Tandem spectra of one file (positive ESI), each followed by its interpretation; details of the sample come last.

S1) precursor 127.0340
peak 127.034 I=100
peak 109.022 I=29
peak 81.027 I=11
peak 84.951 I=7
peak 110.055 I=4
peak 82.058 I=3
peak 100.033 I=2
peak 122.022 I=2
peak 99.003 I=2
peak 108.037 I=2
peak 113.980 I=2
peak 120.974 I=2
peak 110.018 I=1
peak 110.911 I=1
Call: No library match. Formula: undetermined. Losses from the precursor: H2O to 109.022, CH2O2 to 81.027. Elutes at 101 s.

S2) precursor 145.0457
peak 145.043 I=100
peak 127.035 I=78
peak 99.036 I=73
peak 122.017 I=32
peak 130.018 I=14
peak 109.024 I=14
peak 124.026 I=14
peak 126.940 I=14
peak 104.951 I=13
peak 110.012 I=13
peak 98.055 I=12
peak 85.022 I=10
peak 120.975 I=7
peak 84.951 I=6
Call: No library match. Formula: undetermined. Losses from the precursor: H2O to 127.035, 2 H2O to 109.024. Elutes at 103 s.

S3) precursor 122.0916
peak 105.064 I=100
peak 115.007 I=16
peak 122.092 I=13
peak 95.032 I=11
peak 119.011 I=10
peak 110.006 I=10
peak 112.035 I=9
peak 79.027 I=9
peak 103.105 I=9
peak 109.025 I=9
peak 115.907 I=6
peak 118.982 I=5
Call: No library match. Candidate ion formulas, none certain: C3H12N3O2+ 0.60. The first would be C3H11N3O2 as [M+H]+. Losses from the precursor: NH3 to 105.064. Elutes at 110 s.

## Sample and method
Mass spectrometer: maXis
Sample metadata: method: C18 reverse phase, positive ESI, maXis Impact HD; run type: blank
Data set: HMP cultures full set
Accession: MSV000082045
